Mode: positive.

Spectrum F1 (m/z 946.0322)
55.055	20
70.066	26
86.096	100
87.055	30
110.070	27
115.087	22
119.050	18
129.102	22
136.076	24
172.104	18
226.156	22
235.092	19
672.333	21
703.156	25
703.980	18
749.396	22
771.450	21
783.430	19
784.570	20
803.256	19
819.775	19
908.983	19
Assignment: Fragments with one fitting formula: 136.076 C8H10NO+, 129.102 C6H13N2O+, 115.087 C5H11N2O+, 86.096 C5H12N+, 55.055 C4H7+. Possible markers: 136.076 (tyrosine immonium), 86.096 (leucine or isoleucine immonium). Retention time: 11.5 min.

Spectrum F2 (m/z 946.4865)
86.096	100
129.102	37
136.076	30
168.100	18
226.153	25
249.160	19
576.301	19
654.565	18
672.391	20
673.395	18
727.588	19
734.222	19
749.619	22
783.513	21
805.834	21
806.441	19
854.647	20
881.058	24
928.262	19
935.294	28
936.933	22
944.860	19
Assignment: Fragments with one fitting formula: 136.076 C8H10NO+, 86.096 C5H12N+. Possible markers: 136.076 (tyrosine immonium), 86.096 (leucine or isoleucine immonium). Retention time: 11.5 min.

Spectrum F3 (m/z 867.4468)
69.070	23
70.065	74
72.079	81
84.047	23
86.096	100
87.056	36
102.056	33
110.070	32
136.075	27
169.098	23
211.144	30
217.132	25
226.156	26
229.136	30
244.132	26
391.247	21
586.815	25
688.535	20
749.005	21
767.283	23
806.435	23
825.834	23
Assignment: Fragments with one fitting formula: 169.098 C8H13N2O2+, 87.056 C3H7N2O+, 86.096 C5H12N+, 70.065 C4H8N+, 69.070 C5H9+. Possible markers: 86.096 (leucine or isoleucine immonium), 70.065 (proline immonium). Retention time: 11.5 min.

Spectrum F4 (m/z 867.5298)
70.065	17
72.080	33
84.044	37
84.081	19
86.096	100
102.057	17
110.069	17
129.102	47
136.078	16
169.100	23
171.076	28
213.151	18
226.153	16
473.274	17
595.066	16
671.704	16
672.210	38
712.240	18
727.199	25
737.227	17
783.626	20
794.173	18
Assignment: Fragments with one fitting formula: 171.076 C7H11N2O3+, 129.102 C6H13N2O+, 86.096 C5H12N+, 84.081 C5H10N+, 84.044 C4H6NO+, 72.080 C4H10N+, 70.065 C4H8N+. Possible markers: 86.096 (leucine or isoleucine immonium), 84.081 (lysine or pipecolate immonium), 84.044 (glutamate or glutamine fragment). Retention time: 11.5 min.

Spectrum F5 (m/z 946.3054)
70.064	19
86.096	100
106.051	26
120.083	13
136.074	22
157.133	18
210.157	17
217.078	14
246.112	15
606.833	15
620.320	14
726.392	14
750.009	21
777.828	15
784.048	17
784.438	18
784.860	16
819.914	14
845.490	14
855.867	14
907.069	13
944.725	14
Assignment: Fragments with one fitting formula: 86.096 C5H12N+. Possible markers: 86.096 (leucine or isoleucine immonium). Retention time: 11.5 min.

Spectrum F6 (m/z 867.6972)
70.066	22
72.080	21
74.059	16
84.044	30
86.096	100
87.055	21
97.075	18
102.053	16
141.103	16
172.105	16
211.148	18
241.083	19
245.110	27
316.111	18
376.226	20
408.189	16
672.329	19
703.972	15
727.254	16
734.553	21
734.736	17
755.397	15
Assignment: Fragments with one fitting formula: 87.055 C3H7N2O+, 72.080 C4H10N+, 70.066 C4H8N+. Possible markers: 70.066 (proline immonium). Retention time: 11.5 min.

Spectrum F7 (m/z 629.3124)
70.064	100	C4H8N+
71.070	10
87.100	10
127.087	10	C6H11N2O+
130.064	9
131.081	9	C5H11N2O2+
155.082	11	C7H11N2O2+
169.134	8	C9H17N2O+
185.072	11
215.140	14	C10H19N2O3+
227.118	20	C14H15N2O+
230.113	46	C9H16N3O4+
231.123	18	C11H19O5+
243.109	10	C9H15N4O4+
255.117	14	C20H15+
283.107	10	C16H15N2O3+
315.891	9
374.077	9
517.243	15
517.730	11
534.322	9
562.271	9	C23H40N5O11+ (C4H5N lost)
Assignment: Tentative composition C27H45N6O11+. The call may need more than this one scan. Retention time: 11.5 min.
Structure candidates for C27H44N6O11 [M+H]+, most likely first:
0.47 CC(=O)NC(CCCN(O)C(C)=O)C(=O)OCCC(C)=CC(=O)N(O)CCCC1N=C(O)C(CCCN(O)C(C)=O)N=C1O
0.53 not listed

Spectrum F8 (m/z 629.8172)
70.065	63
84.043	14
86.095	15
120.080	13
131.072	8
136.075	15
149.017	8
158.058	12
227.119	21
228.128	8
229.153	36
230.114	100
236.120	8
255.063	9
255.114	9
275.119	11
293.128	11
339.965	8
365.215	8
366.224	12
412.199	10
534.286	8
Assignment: Fragments with one fitting formula: 70.065 C4H8N+. Possible markers: 70.065 (proline immonium). Retention time: 11.5 min.

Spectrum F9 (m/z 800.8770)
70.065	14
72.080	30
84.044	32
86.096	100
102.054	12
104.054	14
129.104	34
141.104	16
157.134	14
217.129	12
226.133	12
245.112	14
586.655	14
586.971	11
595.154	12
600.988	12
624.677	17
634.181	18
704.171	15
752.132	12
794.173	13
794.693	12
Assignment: Fragments with one fitting formula: 157.134 C8H17N2O+, 70.065 C4H8N+. Retention time: 11.5 min.

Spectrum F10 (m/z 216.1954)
55.053	15
69.068	4
74.929	3
80.948	5
85.101	7	C6H13+
97.103	10
98.106	5
149.107	4
170.097	6
170.190	100	C11H24N+ (CH2O2 lost)
171.193	23
190.984	5
198.929	5
Assignment: C12H26NO2+; most likely C12H25NO2 as [M+H]+. No structure assigned. This scan alone may not settle the call. Retention time: 11.6 min.

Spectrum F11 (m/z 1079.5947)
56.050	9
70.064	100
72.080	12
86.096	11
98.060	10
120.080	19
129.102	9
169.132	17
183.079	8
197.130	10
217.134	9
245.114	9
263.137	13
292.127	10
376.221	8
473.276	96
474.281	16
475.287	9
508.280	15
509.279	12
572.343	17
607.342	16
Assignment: Fragments with one fitting formula: 129.102 C6H13N2O+, 98.060 C5H8NO+, 86.096 C5H12N+, 72.080 C4H10N+, 56.050 C3H6N+. Retention time: 11.6 min.

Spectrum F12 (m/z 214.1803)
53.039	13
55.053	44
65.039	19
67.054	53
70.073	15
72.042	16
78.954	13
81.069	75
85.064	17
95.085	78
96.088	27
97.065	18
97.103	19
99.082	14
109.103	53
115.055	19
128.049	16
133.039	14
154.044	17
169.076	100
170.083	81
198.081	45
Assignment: Tentative composition C12H24NO2+. Retention time: 11.7 min.

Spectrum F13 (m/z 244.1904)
55.055	18	C4H7+
67.053	19
70.064	18	C4H8N+
77.037	19
83.086	58	C6H11+
86.060	24	C4H8NO+
95.085	61	C7H11+
97.100	47
100.075	17	C5H10NO+
107.086	34	C8H11+
111.081	28	C7H11O+
124.112	30	C8H14N+
125.099	19
131.086	20	C10H11+
137.134	17
147.117	21	C11H15+ (C2H11NO3 lost)
163.149	91	C12H19+ (CH7NO3 lost)
180.176	100
181.159	21	C12H21O+ (CH5NO2 lost)
198.186	22	C12H24NO+ (CH2O2 lost)
208.170	21	C13H22NO+ (2 H2O lost)
226.181	74	C13H24NO2+ (H2O lost)
Assignment: C13H26NO3+; most likely C13H25NO3 as [M+H]+. No structure assigned. Retention time: 11.7 min.
Structure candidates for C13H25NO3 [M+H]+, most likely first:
0.13 13-amino-13-oxotridecanoic acid, NC(=O)CCCCCCCCCCCC(=O)O (in silico)
0.87 not listed

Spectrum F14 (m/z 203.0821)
56.964	5
82.027	4
84.957	4
89.008	3
90.034	4
104.051	11
105.045	7	C6H5N2+ (C5H6O2 lost)
113.038	6	C9H5+ (C2H6N2O2 lost)
116.049	6	C8H6N+ (C3H5NO2 lost)
120.044	4
130.047	4
130.065	12	C9H8N+ (C2H3NO2 lost)
158.010	4
158.062	4
161.050	4
162.975	4
167.058	10
170.059	3
185.072	100	C11H9N2O+ (H2O lost)
186.074	17
203.082	66	precursor
Assignment: Likely Vasicinone, O=c1c2ccccc2nc2n1CCC2O (C11H10N2O2, [M+H]+). Class: Diazanaphthalenes. This scan alone may not settle the call. Retention time: 11.8 min.
Structure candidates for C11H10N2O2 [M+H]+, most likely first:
0.81 Vasicinone, O=c1c2ccccc2nc2n1CCC2O
0.19 not listed

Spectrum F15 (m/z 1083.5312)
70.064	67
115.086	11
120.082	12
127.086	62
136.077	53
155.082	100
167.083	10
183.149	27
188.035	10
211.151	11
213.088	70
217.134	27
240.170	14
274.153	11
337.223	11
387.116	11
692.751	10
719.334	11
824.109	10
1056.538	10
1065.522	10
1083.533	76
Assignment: Fragments with one fitting formula: 127.086 C6H11N2O+. Retention time: 11.8 min.

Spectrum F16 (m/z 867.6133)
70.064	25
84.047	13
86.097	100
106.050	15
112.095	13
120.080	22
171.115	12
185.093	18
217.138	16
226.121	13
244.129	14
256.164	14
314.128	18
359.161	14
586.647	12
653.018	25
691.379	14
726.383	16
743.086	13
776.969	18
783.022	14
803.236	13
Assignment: Fragments with one fitting formula: 106.050 C3H8NO3+, 86.097 C5H12N+. Possible markers: 86.097 (leucine or isoleucine immonium). Retention time: 11.8 min.

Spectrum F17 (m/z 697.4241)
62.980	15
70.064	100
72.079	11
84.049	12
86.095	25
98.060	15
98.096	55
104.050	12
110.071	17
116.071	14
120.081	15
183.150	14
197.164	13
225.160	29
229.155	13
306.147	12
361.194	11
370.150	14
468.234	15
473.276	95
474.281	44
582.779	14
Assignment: Fragments with one fitting formula: 120.081 C8H10N+, 116.071 C5H10NO2+, 110.071 C5H8N3+, 98.096 C6H12N+, 98.060 C5H8NO+. Possible markers: 110.071 (histidine immonium). Retention time: 11.9 min.

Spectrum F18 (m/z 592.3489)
70.064	100	C4H8N+
72.079	9
84.080	7	C5H10N+
86.096	8	C5H12N+
105.033	7	C7H5O+
116.068	10
120.081	13	C8H10N+
127.087	22	C6H11N2O+
132.101	15	C6H14NO2+
177.035	7
183.149	8	C10H19N2O+
211.142	7
213.148	7	C12H21O3+
217.136	8
338.836	7
362.689	7
376.221	8
404.244	8
441.788	6
453.776	7
473.273	25
479.739	6
Assignment: Tentative composition C33H46N5O5+. Retention time: 12.0 min.

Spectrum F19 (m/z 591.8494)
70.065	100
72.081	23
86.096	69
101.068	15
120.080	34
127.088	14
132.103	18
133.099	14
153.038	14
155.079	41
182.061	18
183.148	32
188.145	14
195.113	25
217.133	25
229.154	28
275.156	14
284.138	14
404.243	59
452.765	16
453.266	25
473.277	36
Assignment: Fragments with one fitting formula: 120.080 C8H10N+, 86.096 C5H12N+, 72.081 C4H10N+, 70.065 C4H8N+. Possible markers: 120.080 (phenylalanine immonium), 86.096 (leucine or isoleucine immonium), 70.065 (proline immonium). Retention time: 12.0 min.

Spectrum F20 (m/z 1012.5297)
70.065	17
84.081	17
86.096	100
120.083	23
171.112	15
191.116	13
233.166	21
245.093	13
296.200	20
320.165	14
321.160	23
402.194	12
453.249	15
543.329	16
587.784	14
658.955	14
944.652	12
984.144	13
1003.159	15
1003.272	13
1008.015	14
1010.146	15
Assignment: Fragments with one fitting formula: 84.081 C5H10N+, 70.065 C4H8N+. Possible markers: 84.081 (lysine or pipecolate immonium), 70.065 (proline immonium). Retention time: 12.1 min.

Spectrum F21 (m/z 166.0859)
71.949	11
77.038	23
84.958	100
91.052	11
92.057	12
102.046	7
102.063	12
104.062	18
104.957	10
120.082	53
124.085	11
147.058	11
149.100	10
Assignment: C9H12NO2+; most likely C9H11NO2 as [M+H]+. No structure assigned. Some main peaks are unassigned, so the spectrum may be mixed. Retention time: 12.1 min.

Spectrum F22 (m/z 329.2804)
56.046	8
57.070	16	C4H9+
80.947	7
84.080	100	C5H10N+
85.064	6	C5H9O+
85.083	4
95.086	7	C7H11+
116.069	5
129.103	29	C6H13N2O+
130.085	32
131.090	5
142.092	4
147.114	22	C6H15N2O2+
148.115	5
176.081	3
184.178	3
227.889	7
267.111	4
301.896	4
311.315	8
329.280	5	precursor
Assignment: C18H37N2O3+; most likely C18H36N2O3 as [M+H]+. No structure assigned. This scan alone may not settle the call. Retention time: 12.4 min.
Structure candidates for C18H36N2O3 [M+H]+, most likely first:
0.29 Lauroyl Lysine, CCCCCCCCCCCC(=O)NCCCCC(N)C(=O)O
0.08 Lys-C12:0, CCCCCCCCCCCC(=O)NC(CCCCN)C(=O)O
0.63 not listed

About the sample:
Species: Pseudomonas aeruginosa
Mass spectrometer: timsTOF Pro
Study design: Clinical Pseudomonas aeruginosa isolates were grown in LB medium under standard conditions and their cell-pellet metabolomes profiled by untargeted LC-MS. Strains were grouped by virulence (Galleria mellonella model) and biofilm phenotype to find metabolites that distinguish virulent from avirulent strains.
Sample metadata: medium: LB medium; material: bacterial cell pellet; strain: isolate MHH17546; extract: methanol; time: grown to OD600 about 2; method: reversed-phase C18 LC-MS, ESI positive, timsTOF Pro
Dataset: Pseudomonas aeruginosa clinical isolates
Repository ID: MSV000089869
